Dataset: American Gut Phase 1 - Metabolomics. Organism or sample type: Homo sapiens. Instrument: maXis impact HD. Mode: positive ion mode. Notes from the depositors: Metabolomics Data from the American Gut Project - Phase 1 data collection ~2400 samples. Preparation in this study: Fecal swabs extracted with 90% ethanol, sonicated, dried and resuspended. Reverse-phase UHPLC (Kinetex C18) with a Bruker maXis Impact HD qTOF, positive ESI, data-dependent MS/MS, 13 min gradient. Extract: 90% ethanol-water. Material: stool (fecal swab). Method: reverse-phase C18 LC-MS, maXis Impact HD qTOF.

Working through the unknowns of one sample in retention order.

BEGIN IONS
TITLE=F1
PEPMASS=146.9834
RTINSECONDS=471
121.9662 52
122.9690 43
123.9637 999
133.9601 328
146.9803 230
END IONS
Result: Reads as inorganic or metal-containing ion. (p = 0.80)

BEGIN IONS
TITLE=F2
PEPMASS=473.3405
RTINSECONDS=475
87.0438 62 C4H7O2+
89.0589 267
111.0689 48
119.0834 39
133.0860 334
134.0869 62
155.0985 74
177.1135 260
311.2937 999 C20H39O2+
312.2989 221
313.2618 42
313.9246 43
377.0563 45
471.3306 120
END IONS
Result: [M+Na]+ of C31H46O2; a weak lead is Phylloquinone, CC(=CCC1=C(C)C(=O)c2ccccc2C1=O)CCCC(C)CCCC(C)CCCC(C)C or something close to it. This scan alone may not settle the call. (p = 0.52).
Ranked candidates for C31H46O2 [M+Na]+: Phylloquinone, CC(=CCC1=C(C)C(=O)c2ccccc2C1=O)CCCC(C)CCCC(C)CCCC(C)C: 0.52; none of these: 0.48

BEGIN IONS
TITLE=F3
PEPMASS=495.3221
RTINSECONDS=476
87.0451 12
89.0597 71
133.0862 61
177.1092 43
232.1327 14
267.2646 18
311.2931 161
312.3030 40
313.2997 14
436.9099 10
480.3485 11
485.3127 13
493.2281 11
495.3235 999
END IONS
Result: Fragments with one fitting formula: 133.0862 C6H13O3+, 89.0597 C4H9O2+.

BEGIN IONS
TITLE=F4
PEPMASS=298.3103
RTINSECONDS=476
102.0892 26
121.9073 19
125.0984 31
211.0990 22
221.1797 24
236.2380 15 C16H30N+
256.2619 378 C16H34NO+
257.2706 78
296.2950 23
298.3114 999 C19H40NO+ precursor
END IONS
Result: Ion C19H40NO+, likely [M+H]+ of C19H39NO; structure open. (p = 0.97).
Ranked candidates for C19H39NO [M+H]+: Hexadecanoic acid propylamide, CCCCCCCCCCCCCCCC(=O)NCCC: 0.15; Palmitoylisopropylamide, CCCCCCCCCCCCCCCC(=O)NC(C)C: 0.09; none of these: 0.76

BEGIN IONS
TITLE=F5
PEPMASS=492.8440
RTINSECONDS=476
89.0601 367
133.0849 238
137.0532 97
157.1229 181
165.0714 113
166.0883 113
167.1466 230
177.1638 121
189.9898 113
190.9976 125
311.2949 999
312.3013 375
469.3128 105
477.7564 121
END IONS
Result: Fragments with one fitting formula: 157.1229 C9H17O2+, 89.0601 C4H9O2+.

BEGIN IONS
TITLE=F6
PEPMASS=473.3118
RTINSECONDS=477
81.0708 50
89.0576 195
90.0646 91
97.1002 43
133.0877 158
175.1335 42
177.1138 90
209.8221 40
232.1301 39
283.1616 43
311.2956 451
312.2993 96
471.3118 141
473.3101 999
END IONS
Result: Best ion formula, uncertain: C25H45O8+. This scan alone may not settle the call.

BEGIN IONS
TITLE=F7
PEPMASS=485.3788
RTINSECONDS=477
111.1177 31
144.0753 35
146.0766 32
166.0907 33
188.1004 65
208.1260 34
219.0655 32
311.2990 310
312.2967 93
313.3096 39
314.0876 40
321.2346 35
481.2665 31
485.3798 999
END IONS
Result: Best ion formula, uncertain: C26H54NaO6+. This ion alone may not settle the call.

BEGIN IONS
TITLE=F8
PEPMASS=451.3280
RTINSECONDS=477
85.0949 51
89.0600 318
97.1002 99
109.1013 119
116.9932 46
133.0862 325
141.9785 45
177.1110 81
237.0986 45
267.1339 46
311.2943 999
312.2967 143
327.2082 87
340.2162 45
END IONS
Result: Fragments with one fitting formula: 133.0862 C6H13O3+, 109.1013 C8H13+, 97.1002 C7H13+, 89.0600 C4H9O2+. Candidate ion formulas, none certain: C23H47O8+ (score 0.25, explains 53%).

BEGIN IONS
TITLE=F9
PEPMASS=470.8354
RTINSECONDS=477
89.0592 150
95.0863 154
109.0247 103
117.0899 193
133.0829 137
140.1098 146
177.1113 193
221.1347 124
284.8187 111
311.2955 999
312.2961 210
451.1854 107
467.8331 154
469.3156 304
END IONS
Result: Fragments with one fitting formula: 95.0863 C7H11+, 89.0592 C4H9O2+.

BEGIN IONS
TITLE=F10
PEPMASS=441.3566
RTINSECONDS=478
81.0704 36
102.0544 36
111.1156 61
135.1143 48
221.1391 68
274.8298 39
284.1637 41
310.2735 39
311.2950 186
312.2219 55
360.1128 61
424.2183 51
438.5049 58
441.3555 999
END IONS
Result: Best ion formula, uncertain: C26H49O5+. This scan alone may not settle the call.

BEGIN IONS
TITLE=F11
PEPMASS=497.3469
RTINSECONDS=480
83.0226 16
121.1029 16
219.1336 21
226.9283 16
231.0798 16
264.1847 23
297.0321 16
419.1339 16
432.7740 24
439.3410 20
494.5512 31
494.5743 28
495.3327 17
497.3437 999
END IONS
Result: Best ion formula, uncertain: C28H49O7+. This scan alone may not settle the call.

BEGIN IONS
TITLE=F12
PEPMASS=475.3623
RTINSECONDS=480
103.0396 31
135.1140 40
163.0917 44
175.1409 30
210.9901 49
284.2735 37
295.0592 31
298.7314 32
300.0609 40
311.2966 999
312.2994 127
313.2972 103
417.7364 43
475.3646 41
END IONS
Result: Best ion formula, uncertain: C26H51O7+. This scan alone may not settle the call.

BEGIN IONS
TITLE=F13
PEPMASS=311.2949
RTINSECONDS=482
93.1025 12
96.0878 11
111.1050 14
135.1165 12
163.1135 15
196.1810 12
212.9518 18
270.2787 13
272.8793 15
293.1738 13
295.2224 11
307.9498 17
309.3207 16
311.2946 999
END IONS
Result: Best ion formula, uncertain: C20H39O2+. This scan alone may not settle the call.

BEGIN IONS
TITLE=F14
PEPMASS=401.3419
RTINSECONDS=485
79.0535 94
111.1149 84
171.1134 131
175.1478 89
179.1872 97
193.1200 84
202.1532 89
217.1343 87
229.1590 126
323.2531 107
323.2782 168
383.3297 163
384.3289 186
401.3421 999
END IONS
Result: Best ion formula, uncertain: C27H45O2+.

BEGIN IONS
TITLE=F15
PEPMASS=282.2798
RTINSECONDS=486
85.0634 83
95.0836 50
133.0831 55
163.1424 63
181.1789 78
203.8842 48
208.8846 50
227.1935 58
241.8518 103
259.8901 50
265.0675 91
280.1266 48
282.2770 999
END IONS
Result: Best ion formula, uncertain: C18H36NO+. This scan alone may not settle the call.

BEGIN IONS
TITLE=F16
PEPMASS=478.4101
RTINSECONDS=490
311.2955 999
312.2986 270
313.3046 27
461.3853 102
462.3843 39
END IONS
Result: The ion is C26H56NO6+. Much of the strong signal is not assigned to this ion.

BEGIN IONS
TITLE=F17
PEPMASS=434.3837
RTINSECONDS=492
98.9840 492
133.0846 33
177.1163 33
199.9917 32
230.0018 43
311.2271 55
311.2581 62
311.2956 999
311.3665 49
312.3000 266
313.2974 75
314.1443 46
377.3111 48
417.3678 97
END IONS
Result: The ion is C24H52NO5+. Much of the strong signal is not assigned to this ion.

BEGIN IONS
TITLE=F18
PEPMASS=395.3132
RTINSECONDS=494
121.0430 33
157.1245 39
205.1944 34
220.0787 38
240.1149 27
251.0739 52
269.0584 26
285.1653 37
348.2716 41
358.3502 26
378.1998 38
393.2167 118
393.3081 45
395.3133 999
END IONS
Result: Best ion formula, uncertain: C24H43O4+. This scan alone may not settle the call.

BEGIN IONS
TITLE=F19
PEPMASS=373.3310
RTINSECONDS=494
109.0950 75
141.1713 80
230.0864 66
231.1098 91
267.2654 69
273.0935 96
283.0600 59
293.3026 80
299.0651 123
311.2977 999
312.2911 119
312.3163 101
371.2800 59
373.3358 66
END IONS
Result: Best ion formula, uncertain: C22H45O4+. Much of the strong signal is not assigned to this ion.

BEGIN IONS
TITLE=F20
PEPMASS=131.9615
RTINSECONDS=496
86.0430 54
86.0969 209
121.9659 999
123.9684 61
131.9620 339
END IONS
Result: Reads as inorganic or metal-containing ion. This scan alone may not settle the call. (p = 0.72)

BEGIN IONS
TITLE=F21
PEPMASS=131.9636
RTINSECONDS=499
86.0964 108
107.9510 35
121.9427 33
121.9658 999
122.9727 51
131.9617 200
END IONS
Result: Reads as inorganic or metal-containing ion. (p = 0.80)

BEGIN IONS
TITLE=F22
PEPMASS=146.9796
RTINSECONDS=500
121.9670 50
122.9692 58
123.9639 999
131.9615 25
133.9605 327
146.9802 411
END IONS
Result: Reads as inorganic or metal-containing ion. (p = 0.80)

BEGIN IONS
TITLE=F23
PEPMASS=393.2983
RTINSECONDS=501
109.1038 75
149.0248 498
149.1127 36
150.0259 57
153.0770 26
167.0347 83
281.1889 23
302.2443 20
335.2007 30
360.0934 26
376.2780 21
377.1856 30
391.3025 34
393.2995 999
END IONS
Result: Best ion formula, uncertain: C24H41O4+. This scan alone may not settle the call.

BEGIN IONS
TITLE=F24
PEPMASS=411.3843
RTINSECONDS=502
95.0840 41
97.1062 42
98.9811 41
109.1008 999 C8H13+
110.1043 45
127.1098 183
139.1476 29
228.9349 26
230.8972 48
240.1339 44
267.2675 36
293.2928 30
393.3575 74
394.3723 47
END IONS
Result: Ion C26H51O3+, likely [M+H]+ of C26H50O3; structure open. This scan alone may not settle the call. (p = 0.71).
Ranked candidates for C26H50O3 [M+H]+: 4-(oxolan-2-yl)butan-2-yl octadecanoate, CCCCCCCCCCCCCCCCCC(=O)OC(C)CCC1CCCO1: 0.09; 6-(oxiran-2-yl)hexyl octadecanoate, CCCCCCCCCCCCCCCCCC(=O)OCCCCCCC1CO1: 0.03; none of these: 0.88

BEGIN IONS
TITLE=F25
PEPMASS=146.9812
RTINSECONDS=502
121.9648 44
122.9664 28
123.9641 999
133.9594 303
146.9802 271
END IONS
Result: Reads as inorganic or metal-containing ion. (p = 0.80)

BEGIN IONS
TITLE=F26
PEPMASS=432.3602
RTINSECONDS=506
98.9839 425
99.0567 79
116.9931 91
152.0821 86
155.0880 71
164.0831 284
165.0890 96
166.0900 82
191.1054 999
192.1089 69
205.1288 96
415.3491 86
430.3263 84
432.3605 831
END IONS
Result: Unknown.

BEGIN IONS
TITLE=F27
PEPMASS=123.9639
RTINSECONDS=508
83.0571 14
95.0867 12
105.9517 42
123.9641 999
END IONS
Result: Reads as inorganic or metal-containing ion. This scan alone may not settle the call. (p = 0.73)

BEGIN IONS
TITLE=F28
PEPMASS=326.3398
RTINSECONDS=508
81.0677 34
83.0847 54 C6H11+
88.0454 44
126.9721 54
177.1164 38
186.0867 40
283.1770 38
284.2424 46
284.2940 999 C18H38NO+
284.8159 40
285.2993 274
310.3131 38
324.3277 73
326.3414 243 C21H44NO+ precursor
END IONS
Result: The ion is C21H44NO+. This scan alone may not settle the call. (p = 0.92).
Ranked candidates for C21H43NO [M+H]+: N-propyloctadecanamide, CCCCCCCCCCCCCCCCCC(=O)NCCC: 0.14; none of these: 0.86

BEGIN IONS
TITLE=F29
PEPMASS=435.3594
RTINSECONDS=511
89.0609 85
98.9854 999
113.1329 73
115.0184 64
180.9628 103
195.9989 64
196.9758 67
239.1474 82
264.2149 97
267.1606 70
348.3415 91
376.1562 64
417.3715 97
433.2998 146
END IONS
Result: The ion is C24H52O4P+.
